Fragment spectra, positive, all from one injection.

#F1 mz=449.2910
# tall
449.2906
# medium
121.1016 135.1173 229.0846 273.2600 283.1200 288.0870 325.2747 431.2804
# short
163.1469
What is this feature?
Ion formula probably C26H41O6+. RT = 505 s

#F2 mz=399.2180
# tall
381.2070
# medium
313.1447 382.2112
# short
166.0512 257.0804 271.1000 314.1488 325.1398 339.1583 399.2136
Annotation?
Ion formula probably C24H31O5+. This scan alone may not settle the call. (p = 0.78). RT = 505 s.
Peak formulas, by exact mass: m/z 399.2136 precursor; m/z 381.2070 C24H29O4+; m/z 339.1583 C21H23O4+; m/z 313.1447 C19H21O4+; m/z 257.0804 C15H13O4+

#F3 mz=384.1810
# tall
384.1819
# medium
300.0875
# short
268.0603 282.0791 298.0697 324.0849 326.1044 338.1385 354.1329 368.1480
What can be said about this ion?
[M+H]+ of C22H25NO5; a weak lead is COc1ccc2c(=O)c3c(O)cc(OC)c(CC=C(C)C)c3n(C)c2c1OC or something close to it. (p = 0.50). RT = 506 s.
Peak formulas, by exact mass: m/z 384.1819 precursor; m/z 368.1480 C21H22NO5+; m/z 354.1329 C20H20NO5+; m/z 338.1385 C20H20NO4+; m/z 300.0875 C16H14NO5+; m/z 298.0697 C16H12NO5+; m/z 268.0603 C15H10NO4+
Candidates for C22H25NO5 [M+H]+, with the chance of each: 0.34 COc1ccc2c(=O)c3c(O)cc(OC)c(CC=C(C)C)c3n(C)c2c1OC; 0.66 other

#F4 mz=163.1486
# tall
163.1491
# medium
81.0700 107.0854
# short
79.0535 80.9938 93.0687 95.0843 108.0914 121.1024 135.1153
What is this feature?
Ion formula C12H19+; adduct and structure open. This scan alone may not settle the call. (p = 0.98). RT = 507 s.
Peak formulas, by exact mass: m/z 163.1491 precursor; m/z 107.0854 C8H11+; m/z 81.0700 C6H9+; m/z 79.0535 C6H7+

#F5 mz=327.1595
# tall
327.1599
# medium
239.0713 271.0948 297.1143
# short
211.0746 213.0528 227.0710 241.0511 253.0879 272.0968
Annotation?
Ion C20H23O4+, likely [M+H]+ of C20H22O4; structure open. RT = 507 s

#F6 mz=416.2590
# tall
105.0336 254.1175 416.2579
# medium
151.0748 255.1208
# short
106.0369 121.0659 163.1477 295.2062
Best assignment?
Ion formula probably C28H34NO2+. (p = 0.85). RT = 508 s.
Peak formulas, by exact mass: m/z 416.2579 precursor; m/z 295.2062 C21H27O+; m/z 254.1175 C16H16NO2+; m/z 163.1477 C12H19+; m/z 151.0748 C9H11O2+; m/z 105.0336 C7H5O+

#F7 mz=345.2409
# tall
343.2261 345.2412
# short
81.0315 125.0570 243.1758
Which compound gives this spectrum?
Ion C20H34NaO3+, likely [M+Na]+ of C20H34O3; structure open. RT = 510 s

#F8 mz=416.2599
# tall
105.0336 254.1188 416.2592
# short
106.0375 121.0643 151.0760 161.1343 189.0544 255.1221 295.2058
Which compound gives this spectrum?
Ion formula probably C28H34NO2+. (p = 0.85). RT = 511 s.
Peak formulas, by exact mass: m/z 416.2592 precursor; m/z 295.2058 C21H27O+; m/z 254.1188 C16H16NO2+; m/z 151.0760 C9H11O2+; m/z 121.0643 C8H9O+; m/z 105.0336 C7H5O+

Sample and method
Species: Citrus sinensis
Acquired on: maXis 4G
Study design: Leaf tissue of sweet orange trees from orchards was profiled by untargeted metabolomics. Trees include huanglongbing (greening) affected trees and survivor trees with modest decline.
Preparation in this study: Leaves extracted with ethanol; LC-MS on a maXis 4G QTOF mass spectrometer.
Extract: ethanol
Material: leaf
Method: maXis 4G LC-MS
Project: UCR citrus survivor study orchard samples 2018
